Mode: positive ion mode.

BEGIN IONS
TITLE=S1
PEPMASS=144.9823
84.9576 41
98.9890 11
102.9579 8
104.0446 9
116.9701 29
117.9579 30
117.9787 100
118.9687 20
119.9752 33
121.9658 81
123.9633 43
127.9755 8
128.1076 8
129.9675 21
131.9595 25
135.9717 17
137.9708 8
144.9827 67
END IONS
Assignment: Reads as inorganic or metal-containing ion. It comes off at 14.7 min.

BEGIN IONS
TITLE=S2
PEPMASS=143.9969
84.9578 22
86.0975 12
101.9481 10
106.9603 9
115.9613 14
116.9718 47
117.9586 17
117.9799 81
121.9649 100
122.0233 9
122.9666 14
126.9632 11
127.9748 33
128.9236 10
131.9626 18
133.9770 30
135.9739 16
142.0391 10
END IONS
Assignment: Reads as inorganic or metal-containing ion. It comes off at 14.7 min.

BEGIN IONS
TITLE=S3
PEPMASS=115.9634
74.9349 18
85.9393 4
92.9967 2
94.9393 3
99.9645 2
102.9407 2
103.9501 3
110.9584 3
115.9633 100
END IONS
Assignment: Reads as inorganic or metal-containing ion. A better scan would help confirm this. It comes off at 14.7 min.

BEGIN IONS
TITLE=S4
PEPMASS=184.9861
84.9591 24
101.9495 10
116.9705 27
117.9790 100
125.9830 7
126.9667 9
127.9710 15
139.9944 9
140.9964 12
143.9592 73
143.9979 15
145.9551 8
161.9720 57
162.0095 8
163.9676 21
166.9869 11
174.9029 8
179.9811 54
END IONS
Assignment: Reads as inorganic or metal-containing ion. It comes off at 14.7 min.

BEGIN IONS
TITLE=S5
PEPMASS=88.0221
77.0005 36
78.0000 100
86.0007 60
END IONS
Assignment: Composition C3H6NS+; not identified further. A better scan would help confirm this. It comes off at 14.7 min.

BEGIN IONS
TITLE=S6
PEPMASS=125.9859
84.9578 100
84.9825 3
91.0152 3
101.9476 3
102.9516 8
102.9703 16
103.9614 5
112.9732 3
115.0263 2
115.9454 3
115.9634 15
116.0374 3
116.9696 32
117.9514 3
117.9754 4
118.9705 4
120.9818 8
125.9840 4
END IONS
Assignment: Reads as inorganic or metal-containing ion. It comes off at 14.7 min.

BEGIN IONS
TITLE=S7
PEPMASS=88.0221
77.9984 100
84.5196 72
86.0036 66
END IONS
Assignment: Composition C3H6NS+; not identified further. A better scan would help confirm this. It comes off at 14.8 min.

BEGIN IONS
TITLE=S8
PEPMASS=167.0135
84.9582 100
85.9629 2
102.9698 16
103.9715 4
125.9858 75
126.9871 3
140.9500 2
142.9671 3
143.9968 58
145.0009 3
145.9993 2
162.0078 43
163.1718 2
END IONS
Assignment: Reads as inorganic or metal-containing ion. It comes off at 14.8 min.

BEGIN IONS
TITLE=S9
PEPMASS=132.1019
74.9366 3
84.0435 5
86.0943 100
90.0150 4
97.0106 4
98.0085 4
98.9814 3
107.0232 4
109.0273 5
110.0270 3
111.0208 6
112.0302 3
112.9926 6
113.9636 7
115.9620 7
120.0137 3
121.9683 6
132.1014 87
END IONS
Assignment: Composition C6H14NO2+; not identified further. It comes off at 14.8 min.

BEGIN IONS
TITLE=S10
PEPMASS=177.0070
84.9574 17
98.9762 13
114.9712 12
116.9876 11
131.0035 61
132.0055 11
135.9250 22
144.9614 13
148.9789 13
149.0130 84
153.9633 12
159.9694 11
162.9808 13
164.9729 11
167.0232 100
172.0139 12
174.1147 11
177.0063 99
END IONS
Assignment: Reads as metal adduct ion. A better scan would help confirm this. It comes off at 14.8 min.

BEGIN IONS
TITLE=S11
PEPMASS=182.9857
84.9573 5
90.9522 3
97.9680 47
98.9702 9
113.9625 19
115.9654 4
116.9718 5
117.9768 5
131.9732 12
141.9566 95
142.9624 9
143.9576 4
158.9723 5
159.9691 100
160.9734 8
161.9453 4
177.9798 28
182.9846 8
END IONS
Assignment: Reads as inorganic or metal-containing ion. It comes off at 14.9 min.

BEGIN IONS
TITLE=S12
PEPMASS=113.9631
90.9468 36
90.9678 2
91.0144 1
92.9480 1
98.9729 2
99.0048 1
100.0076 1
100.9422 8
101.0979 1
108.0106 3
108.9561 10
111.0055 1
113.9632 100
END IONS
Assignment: Reads as inorganic or metal-containing ion. It comes off at 14.9 min.

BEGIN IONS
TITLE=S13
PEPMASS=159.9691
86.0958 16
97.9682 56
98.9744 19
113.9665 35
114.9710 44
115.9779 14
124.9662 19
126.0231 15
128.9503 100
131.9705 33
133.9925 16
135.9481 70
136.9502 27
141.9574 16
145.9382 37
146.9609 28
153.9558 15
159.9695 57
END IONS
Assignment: Reads as inorganic or metal-containing ion. It comes off at 14.9 min.

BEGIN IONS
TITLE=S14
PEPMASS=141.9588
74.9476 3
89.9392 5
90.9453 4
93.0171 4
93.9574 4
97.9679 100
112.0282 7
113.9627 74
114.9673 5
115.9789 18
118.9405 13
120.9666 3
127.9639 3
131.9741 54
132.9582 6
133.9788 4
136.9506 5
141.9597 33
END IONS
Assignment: Reads as inorganic or metal-containing ion. It comes off at 14.9 min.

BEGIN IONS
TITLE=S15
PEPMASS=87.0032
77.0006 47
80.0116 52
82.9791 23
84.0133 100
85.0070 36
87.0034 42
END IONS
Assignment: Reads as inorganic or metal-containing ion. A better scan would help confirm this. It comes off at 14.9 min.

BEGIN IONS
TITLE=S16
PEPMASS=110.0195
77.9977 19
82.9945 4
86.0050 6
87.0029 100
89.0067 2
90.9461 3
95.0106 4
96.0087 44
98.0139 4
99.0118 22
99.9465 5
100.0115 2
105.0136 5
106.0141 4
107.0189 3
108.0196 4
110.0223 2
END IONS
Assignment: Likely magnesium adduct ion: MgC2H7O2Na+. It comes off at 14.9 min.

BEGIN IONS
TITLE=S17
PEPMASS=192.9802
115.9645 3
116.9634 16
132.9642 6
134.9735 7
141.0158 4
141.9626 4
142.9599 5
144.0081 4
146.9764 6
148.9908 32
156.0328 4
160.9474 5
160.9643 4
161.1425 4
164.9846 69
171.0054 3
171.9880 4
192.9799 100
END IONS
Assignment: Reads as inorganic or metal-containing ion. A better scan would help confirm this. It comes off at 14.9 min.

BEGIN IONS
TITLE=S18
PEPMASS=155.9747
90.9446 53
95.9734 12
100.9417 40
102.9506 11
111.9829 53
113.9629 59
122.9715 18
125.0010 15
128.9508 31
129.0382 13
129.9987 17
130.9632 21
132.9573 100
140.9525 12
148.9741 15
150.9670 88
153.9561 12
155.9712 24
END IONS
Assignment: Reads as inorganic or metal-containing ion. It comes off at 15.0 min.

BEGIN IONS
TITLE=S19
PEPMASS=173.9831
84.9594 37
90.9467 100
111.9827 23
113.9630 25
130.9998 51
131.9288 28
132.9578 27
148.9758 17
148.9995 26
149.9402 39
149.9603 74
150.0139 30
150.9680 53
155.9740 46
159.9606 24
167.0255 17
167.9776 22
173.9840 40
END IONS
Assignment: Reads as inorganic or metal-containing ion. It comes off at 15.0 min.

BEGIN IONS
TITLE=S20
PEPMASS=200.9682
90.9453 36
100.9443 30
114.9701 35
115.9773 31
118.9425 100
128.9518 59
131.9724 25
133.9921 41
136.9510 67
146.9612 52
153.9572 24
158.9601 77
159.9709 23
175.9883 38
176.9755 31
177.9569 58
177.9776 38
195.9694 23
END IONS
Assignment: Reads as inorganic or metal-containing ion. It comes off at 15.0 min.

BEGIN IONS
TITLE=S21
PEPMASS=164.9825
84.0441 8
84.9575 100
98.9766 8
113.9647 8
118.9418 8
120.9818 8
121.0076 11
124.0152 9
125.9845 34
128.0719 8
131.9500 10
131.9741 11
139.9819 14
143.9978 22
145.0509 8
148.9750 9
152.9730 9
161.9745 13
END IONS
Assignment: Formula: undetermined. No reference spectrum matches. It comes off at 15.0 min.

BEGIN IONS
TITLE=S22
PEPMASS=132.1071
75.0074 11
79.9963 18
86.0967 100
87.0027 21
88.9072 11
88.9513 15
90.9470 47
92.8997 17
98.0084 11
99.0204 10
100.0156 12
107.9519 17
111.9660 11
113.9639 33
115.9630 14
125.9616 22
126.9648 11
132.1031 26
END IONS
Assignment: Formula: undetermined. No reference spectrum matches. It comes off at 15.0 min.

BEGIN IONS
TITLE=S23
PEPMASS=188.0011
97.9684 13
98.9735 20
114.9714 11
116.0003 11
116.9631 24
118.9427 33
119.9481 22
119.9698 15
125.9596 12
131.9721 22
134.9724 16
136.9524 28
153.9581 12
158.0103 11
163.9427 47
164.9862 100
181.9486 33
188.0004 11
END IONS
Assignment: Reads as inorganic or metal-containing ion. It comes off at 15.0 min.

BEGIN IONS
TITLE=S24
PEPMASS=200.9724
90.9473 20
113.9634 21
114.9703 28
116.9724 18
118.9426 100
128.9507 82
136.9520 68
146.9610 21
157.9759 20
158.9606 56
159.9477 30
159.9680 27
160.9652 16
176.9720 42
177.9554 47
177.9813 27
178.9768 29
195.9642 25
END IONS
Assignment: Reads as inorganic or metal-containing ion. It comes off at 15.0 min.

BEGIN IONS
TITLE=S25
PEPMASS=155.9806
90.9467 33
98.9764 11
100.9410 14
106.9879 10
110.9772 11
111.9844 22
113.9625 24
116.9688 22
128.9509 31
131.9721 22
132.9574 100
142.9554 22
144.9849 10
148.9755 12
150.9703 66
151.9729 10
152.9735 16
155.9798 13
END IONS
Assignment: Reads as inorganic or metal-containing ion. It comes off at 15.0 min.

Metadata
Organism: Mus musculus
MS platform: maXis
Preparation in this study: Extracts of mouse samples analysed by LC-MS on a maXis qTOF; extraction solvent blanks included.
Title: Steatohepatitis progresses to cancer via immunosuppression of HCC
Keywords: HCC, NAFLD, NASH
Repository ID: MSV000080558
